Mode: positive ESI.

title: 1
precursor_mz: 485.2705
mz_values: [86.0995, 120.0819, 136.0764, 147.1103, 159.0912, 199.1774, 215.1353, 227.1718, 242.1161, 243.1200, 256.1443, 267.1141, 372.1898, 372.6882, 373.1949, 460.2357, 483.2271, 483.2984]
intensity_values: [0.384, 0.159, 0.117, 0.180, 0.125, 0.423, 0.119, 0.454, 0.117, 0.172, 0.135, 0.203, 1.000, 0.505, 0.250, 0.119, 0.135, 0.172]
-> Fragments with one fitting formula: 159.0912 C10H11N2+, 136.0764 C8H10NO+. Formula: undetermined. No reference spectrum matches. It comes off at 3.2 min.

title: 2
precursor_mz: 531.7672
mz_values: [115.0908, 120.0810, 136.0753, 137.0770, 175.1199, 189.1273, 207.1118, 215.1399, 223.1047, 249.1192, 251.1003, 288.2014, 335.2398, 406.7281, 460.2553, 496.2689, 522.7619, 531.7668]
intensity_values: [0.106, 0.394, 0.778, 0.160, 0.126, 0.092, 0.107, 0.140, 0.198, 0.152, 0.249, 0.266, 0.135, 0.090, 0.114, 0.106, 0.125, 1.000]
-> Fragments with one fitting formula: 120.0810 C8H10N+. Formula: undetermined. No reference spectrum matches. It comes off at 3.6 min.

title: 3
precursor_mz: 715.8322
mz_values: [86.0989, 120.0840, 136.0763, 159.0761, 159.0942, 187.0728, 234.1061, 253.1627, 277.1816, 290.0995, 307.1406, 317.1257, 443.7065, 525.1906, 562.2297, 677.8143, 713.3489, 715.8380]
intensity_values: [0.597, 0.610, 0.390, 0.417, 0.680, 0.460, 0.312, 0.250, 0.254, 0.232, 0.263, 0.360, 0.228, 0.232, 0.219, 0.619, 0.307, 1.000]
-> Fragments with one fitting formula: 159.0761 C6H11N2O3+, 136.0763 C8H10NO+. Formula: undetermined. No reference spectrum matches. It comes off at 3.9 min.

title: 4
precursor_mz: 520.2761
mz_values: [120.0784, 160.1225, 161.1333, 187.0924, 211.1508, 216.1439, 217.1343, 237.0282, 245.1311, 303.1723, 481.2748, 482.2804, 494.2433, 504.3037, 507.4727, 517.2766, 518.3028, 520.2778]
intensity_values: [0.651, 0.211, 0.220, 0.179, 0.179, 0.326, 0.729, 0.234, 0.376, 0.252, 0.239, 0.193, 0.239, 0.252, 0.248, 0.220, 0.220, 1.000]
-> Tentative composition C25H38N5O7+. (p = 0.61). It comes off at 4.1 min.
Assigned peaks: 161.1333 C12H17+; 216.1439 C8H18N5O2+; 217.1343 C13H17N2O+; 245.1311 C19H17+; 303.1723 C22H23O+; 520.2778 C25H38N5O7+ (precursor)

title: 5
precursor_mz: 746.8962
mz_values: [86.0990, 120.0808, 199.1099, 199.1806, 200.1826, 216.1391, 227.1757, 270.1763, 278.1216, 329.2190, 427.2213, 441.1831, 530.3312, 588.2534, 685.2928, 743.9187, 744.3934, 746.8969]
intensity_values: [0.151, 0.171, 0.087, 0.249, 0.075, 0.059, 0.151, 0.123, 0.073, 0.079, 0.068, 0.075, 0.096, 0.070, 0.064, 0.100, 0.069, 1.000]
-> Fragments with one fitting formula: 120.0808 C8H10N+. Formula: undetermined. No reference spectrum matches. It comes off at 4.3 min.

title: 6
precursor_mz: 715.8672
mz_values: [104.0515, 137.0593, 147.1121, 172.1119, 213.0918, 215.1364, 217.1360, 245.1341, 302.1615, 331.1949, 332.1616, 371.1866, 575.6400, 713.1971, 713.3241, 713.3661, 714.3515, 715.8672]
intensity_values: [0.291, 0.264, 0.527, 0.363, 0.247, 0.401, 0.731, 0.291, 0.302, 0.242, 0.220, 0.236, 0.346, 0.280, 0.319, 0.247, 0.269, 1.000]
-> Fragments with one fitting formula: 172.1119 C12H14N+, 147.1121 C6H15N2O2+. Formula: undetermined. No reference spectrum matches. It comes off at 4.4 min.

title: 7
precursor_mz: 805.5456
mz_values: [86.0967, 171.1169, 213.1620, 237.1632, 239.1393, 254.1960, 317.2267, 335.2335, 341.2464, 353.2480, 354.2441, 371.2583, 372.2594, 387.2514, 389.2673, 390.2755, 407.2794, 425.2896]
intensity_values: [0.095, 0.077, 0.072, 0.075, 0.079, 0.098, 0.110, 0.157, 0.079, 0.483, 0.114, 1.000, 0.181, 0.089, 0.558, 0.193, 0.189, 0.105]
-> Fragments with one fitting formula: 171.1169 C13H15+, 86.0967 C5H12N+. Formula: undetermined. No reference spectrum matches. It comes off at 4.6 min.

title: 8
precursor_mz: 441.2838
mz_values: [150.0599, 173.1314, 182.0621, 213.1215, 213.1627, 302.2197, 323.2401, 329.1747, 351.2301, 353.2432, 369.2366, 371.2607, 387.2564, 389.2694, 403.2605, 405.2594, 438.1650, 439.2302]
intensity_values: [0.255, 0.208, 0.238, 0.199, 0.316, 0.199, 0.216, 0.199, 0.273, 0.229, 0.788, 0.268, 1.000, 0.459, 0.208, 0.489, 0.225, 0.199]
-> Tentative composition C24H41O7+. Much of the strong signal is not assigned to this ion. It comes off at 4.6 min.

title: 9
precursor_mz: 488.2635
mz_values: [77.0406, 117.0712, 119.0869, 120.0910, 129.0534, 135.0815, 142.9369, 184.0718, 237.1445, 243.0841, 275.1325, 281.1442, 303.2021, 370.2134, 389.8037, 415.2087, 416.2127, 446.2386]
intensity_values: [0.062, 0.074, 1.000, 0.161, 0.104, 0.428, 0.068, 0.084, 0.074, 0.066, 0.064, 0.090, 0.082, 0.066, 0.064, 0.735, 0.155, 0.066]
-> Fragments with one fitting formula: 135.0815 C9H11O+. Formula: undetermined. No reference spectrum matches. It comes off at 6.6 min.

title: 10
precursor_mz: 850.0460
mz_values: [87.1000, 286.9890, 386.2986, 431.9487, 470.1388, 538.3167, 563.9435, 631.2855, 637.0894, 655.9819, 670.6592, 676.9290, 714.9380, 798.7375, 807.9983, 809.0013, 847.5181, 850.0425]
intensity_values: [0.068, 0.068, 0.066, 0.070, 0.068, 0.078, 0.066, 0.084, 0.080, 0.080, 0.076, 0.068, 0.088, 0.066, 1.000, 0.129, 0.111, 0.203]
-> Precursor loses C3H6 to 807.9983. Formula: undetermined. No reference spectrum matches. It comes off at 7.2 min.

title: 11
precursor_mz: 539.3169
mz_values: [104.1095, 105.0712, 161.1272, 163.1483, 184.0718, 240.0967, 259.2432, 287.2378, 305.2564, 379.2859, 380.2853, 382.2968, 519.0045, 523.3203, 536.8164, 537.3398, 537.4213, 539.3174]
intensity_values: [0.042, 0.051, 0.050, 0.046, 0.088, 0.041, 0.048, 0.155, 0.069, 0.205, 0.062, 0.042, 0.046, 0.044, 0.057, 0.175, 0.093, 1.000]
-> Fragments with one fitting formula: 163.1483 C12H19+. Formula: undetermined. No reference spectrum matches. It comes off at 7.9 min.

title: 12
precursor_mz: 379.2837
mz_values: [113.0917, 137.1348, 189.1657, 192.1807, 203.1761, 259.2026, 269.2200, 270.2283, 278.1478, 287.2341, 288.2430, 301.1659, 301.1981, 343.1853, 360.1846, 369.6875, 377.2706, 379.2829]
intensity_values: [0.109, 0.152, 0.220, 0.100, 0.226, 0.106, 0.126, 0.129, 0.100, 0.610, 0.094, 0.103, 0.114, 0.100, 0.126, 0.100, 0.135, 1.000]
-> Likely formula C23H38O4 ([M+H]+, ion C23H39O4+). It comes off at 7.9 min.

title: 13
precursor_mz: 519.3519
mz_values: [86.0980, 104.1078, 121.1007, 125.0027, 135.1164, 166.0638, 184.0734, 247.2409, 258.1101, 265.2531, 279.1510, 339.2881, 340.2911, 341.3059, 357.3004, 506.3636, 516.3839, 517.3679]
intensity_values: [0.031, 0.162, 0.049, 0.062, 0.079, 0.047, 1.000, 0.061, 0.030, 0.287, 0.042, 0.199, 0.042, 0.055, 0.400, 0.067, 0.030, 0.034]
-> Precursor loses C6H10O5 to 357.3004, C6H12O6 to 339.2881. Fragments with one fitting formula: 135.1164 C10H15+, 104.1078 C5H14NO+. Formula: undetermined. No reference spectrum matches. It comes off at 8.5 min.

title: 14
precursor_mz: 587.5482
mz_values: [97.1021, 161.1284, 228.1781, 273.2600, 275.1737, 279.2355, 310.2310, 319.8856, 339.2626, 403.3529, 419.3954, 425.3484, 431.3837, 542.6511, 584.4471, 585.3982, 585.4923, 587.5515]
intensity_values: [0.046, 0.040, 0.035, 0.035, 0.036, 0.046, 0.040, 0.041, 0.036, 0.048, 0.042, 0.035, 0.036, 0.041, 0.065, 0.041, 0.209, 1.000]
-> Fragments with one fitting formula: 97.1021 C7H13+. Formula: undetermined. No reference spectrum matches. It comes off at 12.3 min.

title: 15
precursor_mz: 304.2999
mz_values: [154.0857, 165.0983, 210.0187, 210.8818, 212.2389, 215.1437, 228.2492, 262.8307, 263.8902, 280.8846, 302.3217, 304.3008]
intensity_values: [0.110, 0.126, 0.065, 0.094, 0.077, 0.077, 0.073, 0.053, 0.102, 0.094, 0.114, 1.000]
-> Tentative composition C21H38N+. It comes off at 12.9 min.

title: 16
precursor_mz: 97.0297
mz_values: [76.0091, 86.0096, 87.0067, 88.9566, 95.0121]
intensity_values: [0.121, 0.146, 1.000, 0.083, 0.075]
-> Formula: undetermined. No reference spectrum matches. It comes off at 14.8 min.

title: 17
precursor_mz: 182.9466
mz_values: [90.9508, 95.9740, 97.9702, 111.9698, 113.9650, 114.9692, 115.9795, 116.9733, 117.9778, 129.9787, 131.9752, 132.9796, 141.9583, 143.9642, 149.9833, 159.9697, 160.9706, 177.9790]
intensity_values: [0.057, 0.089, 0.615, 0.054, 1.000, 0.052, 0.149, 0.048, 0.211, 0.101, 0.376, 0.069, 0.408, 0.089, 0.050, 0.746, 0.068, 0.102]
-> Reads as inorganic or metal-containing ion. (p = 0.80). It comes off at 15.0 min.

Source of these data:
Source: Mus musculus
Instrument: maXis
Study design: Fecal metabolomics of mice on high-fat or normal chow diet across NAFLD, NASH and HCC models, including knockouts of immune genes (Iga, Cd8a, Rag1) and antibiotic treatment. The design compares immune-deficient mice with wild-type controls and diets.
Antibiotics: none
Health: Colon, NASH, obese
Treatment: high-fat diet
Material: feces
Method: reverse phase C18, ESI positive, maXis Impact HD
Strain: C57Bl/6
Extract: ethanol-water (9:1)
Time: 11 months
Dataset: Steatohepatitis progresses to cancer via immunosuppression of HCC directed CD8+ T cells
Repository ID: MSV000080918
